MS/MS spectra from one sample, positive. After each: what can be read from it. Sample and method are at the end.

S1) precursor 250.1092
DOMINANT (> 50 %) at m/z 137.0595 [C8H9O2+], 155.0702 [C8H11O3+ loss of C2H9NOS], 233.0839 [C10H17O4S+ loss of NH3].
MAJOR (15–50 %) at m/z 105.0333 [C7H5O+], 173.0807 [C8H13O4+ loss of C2H7NS], 215.0913.
MINOR (4–15 %) at m/z 61.0401, 144.0478 [C6H10NOS+], 204.0683 [C8H14NO3S+ loss of C2H6O], 234.0862.
Result: Ion formula probably C10H20NO4S+. Confidence 0.81. Elutes at 62 s.

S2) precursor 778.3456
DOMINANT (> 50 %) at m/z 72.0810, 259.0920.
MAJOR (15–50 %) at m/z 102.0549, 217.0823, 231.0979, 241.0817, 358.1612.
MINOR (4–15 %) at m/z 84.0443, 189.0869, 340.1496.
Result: By mass alone: 102.0549 C4H8NO2+, 84.0443 C4H6NO+, 72.0810 C4H10N+. Formula: undetermined. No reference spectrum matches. Elutes at 65 s.

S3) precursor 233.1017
DOMINANT (> 50 %) at m/z 155.0701 [C8H11O3+ loss of C2H6O3].
MAJOR (15–50 %) at m/z 72.0810, 73.0843, 90.0548, 137.0597 [C8H9O2+ loss of C2H8O4], 151.0752 [C9H11O2+ loss of CH6O4], 215.0911 [C10H15O5+ loss of H2O].
MINOR (4–15 %) at m/z 61.0400, 197.0803 [C10H13O4+ loss of 2 H2O], 198.1126.
Result: Ion C10H17O6+, likely [M+H]+ of C10H16O6; structure open. Confidence 0.75. Elutes at 67 s.

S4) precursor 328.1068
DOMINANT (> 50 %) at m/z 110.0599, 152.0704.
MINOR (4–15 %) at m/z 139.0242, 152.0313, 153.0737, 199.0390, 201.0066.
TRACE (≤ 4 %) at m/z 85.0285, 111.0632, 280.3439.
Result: By mass alone: 152.0704 C8H10NO2+, 110.0599 C6H8NO+. Formula: undetermined. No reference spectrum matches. Elutes at 69 s.

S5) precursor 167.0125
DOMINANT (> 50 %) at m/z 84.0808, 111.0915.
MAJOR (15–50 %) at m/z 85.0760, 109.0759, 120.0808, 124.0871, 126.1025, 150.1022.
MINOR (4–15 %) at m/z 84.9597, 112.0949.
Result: Formula: undetermined. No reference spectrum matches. Elutes at 70 s.

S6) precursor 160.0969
DOMINANT (> 50 %) at m/z 57.0704 [C4H9+], 61.0400, 72.0810 [C4H10N+ loss of C3H4O3], 76.0395 [C2H6NO2+ loss of C5H8O], 85.0648 [C5H9O+ loss of C2H5NO2], 98.0236 [C4H4NO2+ loss of C3H10O].
MAJOR (15–50 %) at m/z 74.0603 [C3H8NO+ loss of C4H6O2], 101.0711, 116.0701 [C5H10NO2+ loss of C2H4O], 118.0859 [C5H12NO2+ loss of C2H2O].
Result: Ion C7H14NO3+, likely [M+H]+ of C7H13NO3; structure open. Class: Carboxylic acids and derivatives. This scan alone may not settle the call. Confidence 0.92. Elutes at 73 s.

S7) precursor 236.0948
DOMINANT (> 50 %) at m/z 75.0265 [C3H7S+], 152.0706 [C8H10NO2+ loss of CH8O2S], 162.0546.
MAJOR (15–50 %) at m/z 105.0333 [C7H5O+], 195.0623.
MINOR (4–15 %) at m/z 69.0701 [C5H9+], 120.0441 [C7H6NO+], 172.9772, 195.0877, 208.0602.
Result: Ion formula probably C9H18NO4S+. The call may need more than this one scan. Confidence 0.81. Elutes at 75 s.

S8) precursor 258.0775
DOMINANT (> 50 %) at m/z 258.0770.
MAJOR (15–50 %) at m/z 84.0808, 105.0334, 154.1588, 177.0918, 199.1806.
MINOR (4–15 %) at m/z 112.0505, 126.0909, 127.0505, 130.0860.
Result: By mass alone: 130.0860 C6H12NO2+, 126.0909 C7H12NO+, 84.0808 C5H10N+. Formula: undetermined. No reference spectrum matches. Elutes at 78 s.

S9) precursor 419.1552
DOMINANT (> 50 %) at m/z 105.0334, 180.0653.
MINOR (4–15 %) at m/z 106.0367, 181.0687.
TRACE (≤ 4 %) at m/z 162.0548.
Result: Tentative formulas, best first: C19H23N4O7+ 0.27. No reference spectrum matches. Elutes at 81 s.

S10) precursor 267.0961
DOMINANT (> 50 %) at m/z 110.0598 [C6H8NO+], 162.0547 [C9H8NO2+], 190.0495 [C10H8NO3+ loss of C2H7NO2], 208.0603 [C10H10NO4+ loss of C2H5NO].
MAJOR (15–50 %) at m/z 89.0709 [C3H9N2O+], 91.0542 [C7H7+], 105.0336 [C7H5O+], 133.0648 [C9H9O+], 232.1330, 250.1432.
Result: Tentatively 2-acetamido-4-(2-amino-3-hydroxyphenyl)-4-oxobutanoic acid, CC(=O)NC(CC(=O)c1cccc(O)c1N)C(=O)O or a related isomer (C12H14N2O5, [M+H]+). Confidence 0.56. Elutes at 85 s.
Possible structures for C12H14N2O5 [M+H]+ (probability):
2-acetamido-4-(2-amino-3-hydroxyphenyl)-4-oxobutanoic acid, CC(=O)NC(CC(=O)c1cccc(O)c1N)C(=O)O: 0.41
CC(=O)NC(CC(=O)c1cc(O)ccc1N)C(=O)O (in silico): 0.04
not listed: 0.55

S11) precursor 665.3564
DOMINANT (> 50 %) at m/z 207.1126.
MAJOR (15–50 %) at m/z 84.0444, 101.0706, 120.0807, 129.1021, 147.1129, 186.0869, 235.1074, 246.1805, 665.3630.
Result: By mass alone: 147.1129 C6H15N2O2+, 129.1021 C6H13N2O+, 120.0807 C8H10N+, 101.0706 C4H9N2O+, 84.0444 C4H6NO+. Formula: undetermined. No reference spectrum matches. Elutes at 85 s.

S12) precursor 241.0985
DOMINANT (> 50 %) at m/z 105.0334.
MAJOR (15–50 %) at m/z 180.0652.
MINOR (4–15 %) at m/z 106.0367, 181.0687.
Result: Tentative formulas, best first: C12H18O3P+ 0.17. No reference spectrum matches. Elutes at 85 s.

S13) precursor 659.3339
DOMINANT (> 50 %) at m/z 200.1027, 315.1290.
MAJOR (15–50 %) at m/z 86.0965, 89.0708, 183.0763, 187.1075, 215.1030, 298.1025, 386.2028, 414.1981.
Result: By mass alone: 89.0708 C3H9N2O+, 86.0965 C5H12N+. Formula: undetermined. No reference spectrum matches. Elutes at 87 s.

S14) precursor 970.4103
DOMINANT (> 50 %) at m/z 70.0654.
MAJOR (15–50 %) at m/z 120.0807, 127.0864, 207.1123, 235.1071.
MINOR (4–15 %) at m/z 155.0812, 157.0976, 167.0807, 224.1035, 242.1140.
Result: By mass alone: 157.0976 C7H13N2O2+, 155.0812 C7H11N2O2+, 127.0864 C6H11N2O+, 120.0807 C8H10N+, 70.0654 C4H8N+. Formula: undetermined. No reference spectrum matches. Elutes at 88 s.

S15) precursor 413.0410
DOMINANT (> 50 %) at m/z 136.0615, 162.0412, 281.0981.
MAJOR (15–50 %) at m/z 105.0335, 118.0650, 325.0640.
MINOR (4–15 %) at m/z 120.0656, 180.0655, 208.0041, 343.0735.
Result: By mass alone: 162.0412 C6H4N5O+, 136.0615 C5H6N5+, 120.0656 C4H10NO3+, 118.0650 C8H8N+. Formula: undetermined. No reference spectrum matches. Elutes at 90 s.

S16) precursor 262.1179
DOMINANT (> 50 %) at m/z 188.0704 [C11H10NO2+ loss of C2H6N2O].
MAJOR (15–50 %) at m/z 85.0396 [C3H5N2O+], 116.0705 [C5H10NO2+], 120.0806 [C8H10N+], 132.0806 [C9H10N+], 146.0600 [C9H8NO+], 205.0969 [C11H13N2O2+ loss of C2H3NO], 216.1136 [C12H14N3O+ loss of CH2O2], 262.1181 [C13H16N3O3+ (precursor)].
MINOR (4–15 %) at m/z 130.0651 [C9H8N+].
Result: Tentatively Glycyl-tryptophan, NCC(=O)NC(Cc1c[nH]c2ccccc12)C(=O)O or a related isomer (C13H15N3O3, [M+H]+). Confidence 0.65. Elutes at 90 s.
Possible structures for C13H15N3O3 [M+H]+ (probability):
Glycyl-tryptophan, NCC(=O)NC(Cc1c[nH]c2ccccc12)C(=O)O: 0.65
not listed: 0.35

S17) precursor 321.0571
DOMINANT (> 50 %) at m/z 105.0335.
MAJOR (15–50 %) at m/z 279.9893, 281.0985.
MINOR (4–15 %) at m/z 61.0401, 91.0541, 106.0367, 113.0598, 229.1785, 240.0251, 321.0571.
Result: By mass alone: 113.0598 C6H9O2+, 91.0541 C7H7+. Formula: undetermined. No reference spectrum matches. Elutes at 90 s.

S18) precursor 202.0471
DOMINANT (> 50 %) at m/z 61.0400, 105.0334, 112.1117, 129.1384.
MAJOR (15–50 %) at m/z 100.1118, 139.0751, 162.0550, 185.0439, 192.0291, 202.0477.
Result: Composition C9H9NNaO3+; not identified further. This ion alone may not settle the call. Much of the strong signal is not assigned to this ion. Elutes at 91 s.

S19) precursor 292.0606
DOMINANT (> 50 %) at m/z 152.0318 [C5H7NNaO3+].
MINOR (4–15 %) at m/z 81.0701 [C6H9+], 90.0546 [C3H8NO2+], 99.0804 [C6H11O+], 105.0336 [C7H5O+], 139.0242, 153.0347, 201.0063.
TRACE (≤ 4 %) at m/z 61.0402, 91.0543.
Result: Ion C12H15NNaO4S+, likely [M+Na]+ of C12H15NO4S; structure open. This ion alone may not settle the call. Confidence 0.70. Elutes at 93 s.

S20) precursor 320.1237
DOMINANT (> 50 %) at m/z 188.0705 [C11H10NO2+].
MAJOR (15–50 %) at m/z 130.0648 [C9H8N+], 205.0980 [C11H13N2O2+], 320.1243 [C15H18N3O5+ (precursor)].
MINOR (4–15 %) at m/z 88.0393 [C3H6NO2+], 189.0735, 199.0202, 243.0762 [C13H11N2O3+ loss of C2H7NO2], 274.1182 [C14H16N3O3+ loss of CH2O2], 302.1135 [C15H16N3O4+ loss of H2O].
Result: Tentatively aspartyltryptophan, NC(CC(=O)O)C(=O)NC(Cc1c[nH]c2ccccc12)C(=O)O or a related isomer (C15H17N3O5, [M+H]+). Confidence 0.53. Elutes at 97 s.
Possible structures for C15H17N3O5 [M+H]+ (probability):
aspartyltryptophan, NC(CC(=O)O)C(=O)NC(Cc1c[nH]c2ccccc12)C(=O)O: 0.53
NC(CC(=O)NC(Cc1c[nH]c2ccccc12)C(=O)O)C(=O)O: 0.04
not listed: 0.43

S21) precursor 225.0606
DOMINANT (> 50 %) at m/z 113.0596 [C6H9O2+], 113.9636, 134.0269, 141.9583, 143.0524 [C7H11OS+ loss of CH6O2S], 164.0706.
MAJOR (15–50 %) at m/z 61.0112 [C2H5S+], 71.0494 [C4H7O+], 95.0491 [C6H7O+], 159.9688.
Result: Ion formula probably C8H17O3S2+. This scan alone may not settle the call. Confidence 0.74. Elutes at 99 s.

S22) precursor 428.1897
DOMINANT (> 50 %) at m/z 252.1591 [C14H22NO3+].
MAJOR (15–50 %) at m/z 234.1483 [C14H20NO2+], 253.1622.
MINOR (4–15 %) at m/z 91.0543 [C7H7+], 206.1538 [C13H20NO+], 341.0536, 428.1917 [C20H30NO9+ (precursor)].
TRACE (≤ 4 %) at m/z 86.0964, 142.8261, 162.0545.
Result: Ion formula probably C20H30NO9+. Confidence 0.53. Elutes at 102 s.

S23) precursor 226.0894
DOMINANT (> 50 %) at m/z 107.0490 [C7H7O+], 149.0596 [C9H9O2+ loss of C2H7NS], 163.0027.
MAJOR (15–50 %) at m/z 61.0401, 69.0702 [C5H9+], 84.9597, 144.9921, 157.0606, 162.0912 [C10H12NO+ loss of CH4OS].
MINOR (4–15 %) at m/z 98.9866.
Result: Ion C11H16NO2S+, likely [M+H]+ of C11H15NO2S; structure open. Confidence 0.86. Elutes at 104 s.

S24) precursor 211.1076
DOMINANT (> 50 %) at m/z 76.0395 [C2H6NO2+], 91.0542 [C7H7+ benzyl/tropylium].
MAJOR (15–50 %) at m/z 94.0651 [C6H8N+], 136.0757 [C8H10NO+ loss of C2H5NO2], 194.0808 [C10H12NO3+ loss of NH3], 211.1076 [C10H15N2O3+ (precursor)].
MINOR (4–15 %) at m/z 92.0576.
TRACE (≤ 4 %) at m/z 89.0596, 166.0859, 176.0704.
Result: [M+NH4]+ of C10H11NO3, probably Phenylacetylglycine, O=C(O)CNC(=O)Cc1ccccc1. Confidence 0.88. Elutes at 105 s.
Possible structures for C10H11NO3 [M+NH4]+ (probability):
Phenylacetylglycine, O=C(O)CNC(=O)Cc1ccccc1: 0.88
not listed: 0.12

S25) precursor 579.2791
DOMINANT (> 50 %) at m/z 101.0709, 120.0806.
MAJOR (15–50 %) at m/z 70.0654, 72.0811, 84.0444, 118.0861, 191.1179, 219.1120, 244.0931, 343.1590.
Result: By mass alone: 120.0806 C8H10N+, 118.0861 C5H12NO2+, 101.0709 C4H9N2O+, 84.0444 C4H6NO+, 72.0811 C4H10N+, 70.0654 C4H8N+. Formula: undetermined. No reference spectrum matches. Elutes at 106 s.

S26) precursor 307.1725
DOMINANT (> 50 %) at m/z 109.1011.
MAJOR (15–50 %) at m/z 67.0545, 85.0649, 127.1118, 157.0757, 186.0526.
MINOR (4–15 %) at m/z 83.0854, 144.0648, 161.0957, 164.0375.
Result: By mass alone: 144.0648 C6H10NO3+, 127.1118 C8H15O+, 109.1011 C8H13+, 85.0649 C5H9O+, 83.0854 C6H11+, 67.0545 C5H7+. Tentative formulas, best first: C18H27O2S+ 0.27. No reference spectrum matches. Elutes at 107 s.

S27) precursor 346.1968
DOMINANT (> 50 %) at m/z 187.1074 [C8H15N2O3+].
MAJOR (15–50 %) at m/z 72.0810 [C4H10N+], 215.1026 [C9H15N2O4+].
MINOR (4–15 %) at m/z 86.0964 [C5H12N+], 127.0864 [C6H11N2O+], 132.1018 [C6H14NO2+], 142.0861 [C7H12NO2+], 164.0701 [C9H10NO2+], 169.0968 [C8H13N2O2+], 188.1110.
Result: Tentatively Asp-Val-Leu, CC(C)CC(NC(=O)C(NC(=O)C(N)CC(=O)O)C(C)C)C(=O)O or a related isomer (C15H27N3O6, [M+H]+). Class: Polypeptides. Confidence 0.51. Elutes at 108 s.
Possible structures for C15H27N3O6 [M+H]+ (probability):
Asp-Val-Leu, CC(C)CC(NC(=O)C(NC(=O)C(N)CC(=O)O)C(C)C)C(=O)O: 0.29
Asp-Val-Ile, CCC(C)C(NC(=O)C(NC(=O)C(N)CC(=O)O)C(C)C)C(=O)O: 0.12
not listed: 0.59

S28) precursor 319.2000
DOMINANT (> 50 %) at m/z 319.2008 [C18H27N2O3+ (precursor)].
MAJOR (15–50 %) at m/z 85.0284 [C4H5O2+], 127.0863 [C6H11N2O+], 175.0965.
MINOR (4–15 %) at m/z 70.0653 [C4H8N+], 83.0856 [C6H11+], 84.0810 [C5H10N+], 148.1121 [C10H14N+], 155.0817 [C7H11N2O2+], 157.0858 [C8H13O3+].
Result: Ion formula probably C18H27N2O3+. This scan alone may not settle the call. Confidence 0.69. Elutes at 110 s.

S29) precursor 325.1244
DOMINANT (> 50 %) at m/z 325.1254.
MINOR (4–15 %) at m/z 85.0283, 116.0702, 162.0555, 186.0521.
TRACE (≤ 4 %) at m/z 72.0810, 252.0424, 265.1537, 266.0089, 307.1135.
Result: Precursor loses H2O to 307.1135. By mass alone: 116.0702 C5H10NO2+, 85.0283 C4H5O2+, 72.0810 C4H10N+. Formula: undetermined. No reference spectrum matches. Elutes at 111 s.

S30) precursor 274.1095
DOMINANT (> 50 %) at m/z 116.0705 [C5H10NO2+].
MAJOR (15–50 %) at m/z 70.0654 [C4H8N+].
MINOR (4–15 %) at m/z 56.0500 [C3H6N+], 104.0527 [C4H10NS+], 144.1375 [C8H18NO+], 197.0804 [C10H13O4+ loss of C2H7NS].
TRACE (≤ 4 %) at m/z 105.0698, 120.0808, 151.0752, 247.1101.
Result: Ion formula probably C12H20NO4S+. Confidence 0.73. Elutes at 111 s.

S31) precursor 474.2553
DOMINANT (> 50 %) at m/z 72.0810 [C4H10N+].
MAJOR (15–50 %) at m/z 86.0965 [C5H12N+], 132.1018 [C6H14NO2+], 181.0604 [C8H9N2O3+], 198.0870 [C8H12N3O3+], 226.0820 [C9H12N3O4+], 227.0659 [C9H11N2O5+], 244.0923 [C9H14N3O5+], 343.1619 [C14H23N4O6+], 456.2445 [C20H34N5O7+ loss of H2O].
Result: Tentatively Gln-Asp-Val-Leu, CC(C)CC(NC(=O)C(NC(=O)C(CC(=O)O)NC(=O)C(N)CCC(N)=O)C(C)C)C(=O)O or a related isomer (C20H35N5O8, [M+H]+). Confidence 0.51. Elutes at 113 s.
Possible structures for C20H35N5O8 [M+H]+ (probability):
Gln-Asp-Val-Leu, CC(C)CC(NC(=O)C(NC(=O)C(CC(=O)O)NC(=O)C(N)CCC(N)=O)C(C)C)C(=O)O: 0.21
CCC(C)C(NC(=O)C(NC(=O)C(CC(=O)O)NC(=O)C(N)CCC(N)=O)C(C)C)C(=O)O (in silico): 0.05
not listed: 0.74

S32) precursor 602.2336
DOMINANT (> 50 %) at m/z 116.0704 [C5H10NO2+], 120.0806 [C8H10N+], 263.1384 [C14H19N2O3+].
MAJOR (15–50 %) at m/z 70.0653 [C4H8N+], 264.1417.
MINOR (4–15 %) at m/z 164.0704 [C9H10NO2+], 186.0524, 340.1028 [C15H18NO8+].
TRACE (≤ 4 %) at m/z 117.0736, 263.1666.
Result: Ion formula probably C29H36N3O11+. Confidence 0.66. Elutes at 114 s.

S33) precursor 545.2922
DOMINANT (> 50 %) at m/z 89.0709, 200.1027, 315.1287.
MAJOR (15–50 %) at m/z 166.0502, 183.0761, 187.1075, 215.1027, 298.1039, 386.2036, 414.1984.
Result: By mass alone: 89.0709 C3H9N2O+. Tentative formulas, best first: C23H41N6O9+ 0.26. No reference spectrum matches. Elutes at 115 s.

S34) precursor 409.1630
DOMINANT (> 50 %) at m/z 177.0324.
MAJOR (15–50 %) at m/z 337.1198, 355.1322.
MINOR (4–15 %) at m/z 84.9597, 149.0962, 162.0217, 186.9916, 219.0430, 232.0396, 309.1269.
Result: Precursor loses 3 H2O to 355.1322. By mass alone: 149.0962 C10H13O+. Formula: undetermined. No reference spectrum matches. Elutes at 123 s.

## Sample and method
Organism or sample type: Rattus norvegicus
Acquired on: Q Exactive
Preparation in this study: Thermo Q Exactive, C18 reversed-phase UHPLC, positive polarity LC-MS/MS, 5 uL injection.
Material: urine
Method: C18 RP-UHPLC, Q Exactive, positive mode
